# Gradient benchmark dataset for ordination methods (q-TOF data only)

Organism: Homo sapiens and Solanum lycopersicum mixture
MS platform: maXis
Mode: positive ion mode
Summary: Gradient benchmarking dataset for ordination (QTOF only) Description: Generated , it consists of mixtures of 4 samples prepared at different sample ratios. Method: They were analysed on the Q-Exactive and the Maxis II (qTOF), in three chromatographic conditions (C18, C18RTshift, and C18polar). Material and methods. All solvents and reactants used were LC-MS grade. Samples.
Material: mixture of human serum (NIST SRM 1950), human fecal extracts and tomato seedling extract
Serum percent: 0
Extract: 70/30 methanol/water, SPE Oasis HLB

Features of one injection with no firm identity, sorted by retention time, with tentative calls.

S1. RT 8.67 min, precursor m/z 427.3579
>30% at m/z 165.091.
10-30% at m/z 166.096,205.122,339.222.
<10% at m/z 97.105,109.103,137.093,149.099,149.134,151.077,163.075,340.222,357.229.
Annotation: C29H47O2+; most likely C29H46O2 as [M+H]+. No structure assigned. This scan alone may not settle the call. Confidence 0.72.
Peak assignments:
- 149.134 C11H17+
- 165.091 C10H13O2+
- 205.122 C13H17O2+

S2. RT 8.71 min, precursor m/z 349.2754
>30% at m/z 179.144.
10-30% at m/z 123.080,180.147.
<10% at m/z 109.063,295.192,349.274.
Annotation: [M+H]+ of C22H36O3; a weak lead is 12,15-Epoxy-13,14-dimethyleicosa-10,12,14-trienoic acid, CCCCCc1oc(C=CCCCCCCCCC(=O)O)c(C)c1C or something close to it. Confidence 0.51.
Peak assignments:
- 123.080 C8H11O+
- 179.144 C12H19O+
- 349.274 precursor
Structure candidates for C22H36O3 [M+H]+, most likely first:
- 12,15-Epoxy-13,14-dimethyleicosa-10,12,14-trienoic acid, CCCCCc1oc(C=CCCCCCCCCC(=O)O)c(C)c1C (40%)
- 10-(4-octylfuran-3-yl)dec-8-enoic acid, CCCCCCCCc1cocc1CC=CCCCCCCC(=O)O (4%)
- not listed (56%)

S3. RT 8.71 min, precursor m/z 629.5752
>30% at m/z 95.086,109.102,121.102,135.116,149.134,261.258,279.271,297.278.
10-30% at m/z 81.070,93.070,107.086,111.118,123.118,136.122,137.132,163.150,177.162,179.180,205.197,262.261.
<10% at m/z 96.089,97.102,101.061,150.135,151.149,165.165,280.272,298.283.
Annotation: Fragments with one fitting formula: 151.149 C11H19+, 137.132 C10H17+, 135.116 C10H15+, 121.102 C9H13+, 111.118 C8H15+, 109.102 C8H13+, 107.086 C8H11+, 95.086 C7H11+, 93.070 C7H9+, 81.070 C6H9+. Tentative formulas, best first: C38H77O6+ 0.22.

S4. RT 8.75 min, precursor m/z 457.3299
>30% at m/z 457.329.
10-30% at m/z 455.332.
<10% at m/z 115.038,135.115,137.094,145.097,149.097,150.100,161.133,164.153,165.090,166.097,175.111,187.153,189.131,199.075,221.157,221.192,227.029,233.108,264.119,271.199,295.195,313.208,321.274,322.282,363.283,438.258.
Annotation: Fragments with one fitting formula: 161.133 C12H17+, 145.097 C6H13N2O2+.

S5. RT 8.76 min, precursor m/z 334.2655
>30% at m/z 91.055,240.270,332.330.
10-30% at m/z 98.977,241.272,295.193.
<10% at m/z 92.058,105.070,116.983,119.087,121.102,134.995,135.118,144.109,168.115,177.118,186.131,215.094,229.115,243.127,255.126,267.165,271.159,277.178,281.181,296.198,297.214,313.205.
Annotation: Fragments with one fitting formula: 105.070 C8H9+, 91.055 C7H7+. Possible markers: 91.055 (benzyl or tropylium).

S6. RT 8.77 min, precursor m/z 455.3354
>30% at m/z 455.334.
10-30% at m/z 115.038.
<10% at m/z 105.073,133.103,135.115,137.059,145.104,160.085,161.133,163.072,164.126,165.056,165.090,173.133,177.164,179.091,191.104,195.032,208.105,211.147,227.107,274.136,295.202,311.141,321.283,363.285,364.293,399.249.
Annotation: Fragments with one fitting formula: 173.133 C13H17+, 161.133 C12H17+.

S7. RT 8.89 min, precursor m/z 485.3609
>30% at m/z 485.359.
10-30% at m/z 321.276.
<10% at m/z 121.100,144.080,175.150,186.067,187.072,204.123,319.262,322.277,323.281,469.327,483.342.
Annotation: C29H50NaO4+; most likely C29H50O4 as [M+Na]+. No structure assigned. Likely class: Prenol lipids. Another ion of the same compound would help confirm this. Confidence 0.89.
Peak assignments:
- 187.072 C10H12NaO2+
- 321.276 C19H38NaO2+
- 485.359 precursor

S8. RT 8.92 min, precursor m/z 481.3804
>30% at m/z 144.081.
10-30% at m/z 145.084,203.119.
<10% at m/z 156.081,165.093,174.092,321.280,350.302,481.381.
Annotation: C31H49N2O2+; most likely C31H48N2O2 as [M+H]+. No structure assigned. Confidence 0.87.
Peak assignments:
- 144.081 C10H10N+
- 156.081 C11H10N+
- 174.092 C11H12NO+
- 203.119 C12H15N2O+
- 321.280 C21H37O2+
- 481.381 precursor

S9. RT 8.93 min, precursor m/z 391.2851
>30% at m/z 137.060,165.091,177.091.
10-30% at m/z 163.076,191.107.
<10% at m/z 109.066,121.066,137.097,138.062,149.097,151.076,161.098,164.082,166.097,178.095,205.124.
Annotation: C24H39O4+; most likely C24H38O4 as [M+H]+. No structure assigned. Confidence 0.78.
Peak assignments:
- 109.066 C7H9O+
- 137.060 C8H9O2+
- 137.097 C9H13O+
- 149.097 C10H13O+
- 163.076 C10H11O2+
- 165.091 C10H13O2+
- 177.091 C11H13O2+
- 191.107 C12H15O2+
Structure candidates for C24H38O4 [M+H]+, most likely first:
- Cc1cc(O)cc2c1OC(C)(CCCC(C)CCCC(C)CCC(=O)O)CC2 (in silico) (10%)
- not listed (90%)

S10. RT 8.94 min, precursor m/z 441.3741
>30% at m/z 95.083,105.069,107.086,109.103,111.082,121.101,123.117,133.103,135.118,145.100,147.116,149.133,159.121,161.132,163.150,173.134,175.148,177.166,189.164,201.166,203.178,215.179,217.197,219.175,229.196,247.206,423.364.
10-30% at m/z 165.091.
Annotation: The ion is C30H49O2+. Likely class: Prenol lipids. Confidence 1.00.
Peak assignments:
- 105.069 C8H9+
- 107.086 C8H11+
- 121.101 C9H13+
- 123.117 C9H15+
- 135.118 C10H15+
- 147.116 C11H15+
- 149.133 C11H17+
- 165.091 C10H13O2+
- 175.148 C13H19+
- 189.164 C14H21+
- 215.179 C16H23+
- 219.175 C15H23O+
- 229.196 C17H25+
- 247.206 C17H27O+
- 423.364 C30H47O+ (loss of H2O)

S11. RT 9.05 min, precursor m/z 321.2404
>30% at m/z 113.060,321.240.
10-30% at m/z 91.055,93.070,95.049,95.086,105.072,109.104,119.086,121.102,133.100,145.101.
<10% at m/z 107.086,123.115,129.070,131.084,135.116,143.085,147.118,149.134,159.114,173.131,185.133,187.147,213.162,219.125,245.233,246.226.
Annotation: Best ion formula, uncertain: C18H34NaO3+. This scan alone may not settle the call. Confidence 0.89.
Peak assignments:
- 91.055 C7H7+
- 93.070 C7H9+
- 95.049 C6H7O+
- 95.086 C7H11+
- 107.086 C8H11+
- 113.060 C6H9O2+
- 119.086 C9H11+
- 121.102 C9H13+
- 135.116 C10H15+
- 145.101 C11H13+
- 147.118 C11H15+
- 321.240 precursor

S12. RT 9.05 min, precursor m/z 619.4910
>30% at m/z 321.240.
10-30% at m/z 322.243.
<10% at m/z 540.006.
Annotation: Best ion formula, uncertain: C36H68NaO6+. Confidence 0.82.
Peak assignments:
- 321.240 C18H34NaO3+

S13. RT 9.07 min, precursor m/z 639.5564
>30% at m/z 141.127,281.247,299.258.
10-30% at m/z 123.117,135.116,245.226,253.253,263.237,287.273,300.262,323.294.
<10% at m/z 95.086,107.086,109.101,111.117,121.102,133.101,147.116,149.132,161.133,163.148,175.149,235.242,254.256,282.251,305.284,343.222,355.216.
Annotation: Tentative formulas, best first: C39H75O6+ 0.82. The first would be C39H74O6 as [M+H]+. Assuming C39H75O6+: peaks explained: 323.294 C21H39O2+, 305.284 C21H37O+, 299.258 C18H35O3+, 287.273 C21H35+, 281.247 C18H33O2+, 263.237 C18H31O+, 253.253 C17H33O+, 245.226 C18H29+, 235.242 C17H31+, 175.149 C13H19+, 163.148 C12H19+, 161.133 C12H17+, 149.132 C11H17+, 147.116 C11H15+, 141.127 C9H17O+, 135.116 C10H15+, 133.101 C10H13+, 123.117 C9H15+, 121.102 C9H13+, 111.117 C8H15+, 109.101 C8H13+, 107.086 C8H11+, 95.086 C7H11+.

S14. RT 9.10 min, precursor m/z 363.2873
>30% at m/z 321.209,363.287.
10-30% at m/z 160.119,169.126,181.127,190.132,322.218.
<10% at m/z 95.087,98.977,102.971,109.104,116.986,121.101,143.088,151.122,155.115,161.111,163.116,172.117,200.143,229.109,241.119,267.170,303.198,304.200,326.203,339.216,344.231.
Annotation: The ion is C21H40NaO3+. Another ion of the same compound would help confirm this.

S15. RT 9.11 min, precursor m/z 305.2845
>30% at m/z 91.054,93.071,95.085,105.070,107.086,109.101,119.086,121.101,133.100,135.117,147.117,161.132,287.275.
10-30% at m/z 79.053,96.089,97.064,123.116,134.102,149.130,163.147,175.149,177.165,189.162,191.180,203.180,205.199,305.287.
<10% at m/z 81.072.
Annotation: The ion is C21H37O+. Confidence 1.00.
Peak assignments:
- 91.054 C7H7+
- 93.071 C7H9+
- 95.085 C7H11+
- 97.064 C6H9O+
- 105.070 C8H9+
- 107.086 C8H11+
- 109.101 C8H13+
- 119.086 C9H11+
- 121.101 C9H13+
- 123.116 C9H15+
- 135.117 C10H15+
- 147.117 C11H15+
- 161.132 C12H17+
- 175.149 C13H19+
- 191.180 C14H23+
- 203.180 C15H23+
- 287.275 C21H35+ (loss of H2O)
- 305.287 precursor

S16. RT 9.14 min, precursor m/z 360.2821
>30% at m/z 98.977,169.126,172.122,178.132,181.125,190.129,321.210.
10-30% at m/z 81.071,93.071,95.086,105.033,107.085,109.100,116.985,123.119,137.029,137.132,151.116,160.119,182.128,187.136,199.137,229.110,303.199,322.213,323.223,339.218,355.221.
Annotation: Fragments with one fitting formula: 95.086 C7H11+.

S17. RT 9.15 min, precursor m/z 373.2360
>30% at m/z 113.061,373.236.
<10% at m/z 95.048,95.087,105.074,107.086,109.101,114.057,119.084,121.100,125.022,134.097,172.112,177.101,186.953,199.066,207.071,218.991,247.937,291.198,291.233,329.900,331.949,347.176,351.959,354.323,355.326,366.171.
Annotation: Best ion formula, uncertain: C21H34NaO4+. Confidence 0.84.
Peak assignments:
- 107.086 C8H11+
- 109.101 C8H13+
- 113.061 C6H9O2+
- 291.233 C19H31O2+ (loss of C2H3NaO2)
- 373.236 precursor
Structure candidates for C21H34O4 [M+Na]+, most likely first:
- Tetrahydrocorticosterone, CC12CC(O)C3C(CCC4CC(O)CCC43C)C1CCC2C(=O)CO (11%)
- COC(=O)C1(C)CCCC2(C)C3CCC4CC3(CCC12)CC4(O)CO (4%)
- 3alpha,20alpha,21-Trihydroxy-5beta-pregnane-11-one, CC12CC(=O)C3C(CCC4CC(O)CCC43C)C1CCC2C(O)CO (3%)
- not listed (82%)

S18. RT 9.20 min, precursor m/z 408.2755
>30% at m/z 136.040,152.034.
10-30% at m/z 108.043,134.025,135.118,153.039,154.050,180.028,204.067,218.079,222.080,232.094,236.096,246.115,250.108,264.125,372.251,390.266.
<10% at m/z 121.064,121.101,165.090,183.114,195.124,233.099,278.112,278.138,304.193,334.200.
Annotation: The ion is C23H38NO5+. This scan alone may not settle the call. Confidence 0.97.
Peak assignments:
- 121.064 C8H9O+
- 121.101 C9H13+
- 135.118 C10H15+
- 136.040 C7H6NO2+
- 152.034 C7H6NO3+
- 154.050 C7H8NO3+
- 165.090 C10H13O2+
- 250.108 C13H16NO4+
- 278.138 C15H20NO4+
- 390.266 C23H36NO4+ (loss of H2O)

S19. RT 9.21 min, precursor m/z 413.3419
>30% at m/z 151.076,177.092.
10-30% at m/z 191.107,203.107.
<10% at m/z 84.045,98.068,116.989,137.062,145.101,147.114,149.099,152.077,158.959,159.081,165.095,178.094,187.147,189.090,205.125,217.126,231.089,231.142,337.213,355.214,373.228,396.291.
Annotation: Best ion formula, uncertain: C28H45O2+. Another ion of the same compound would help confirm this. Confidence 0.71.
Peak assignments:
- 145.101 C11H13+
- 151.076 C9H11O2+
- 159.081 C11H11O+
- 177.092 C11H13O2+
- 191.107 C12H15O2+
- 203.107 C13H15O2+
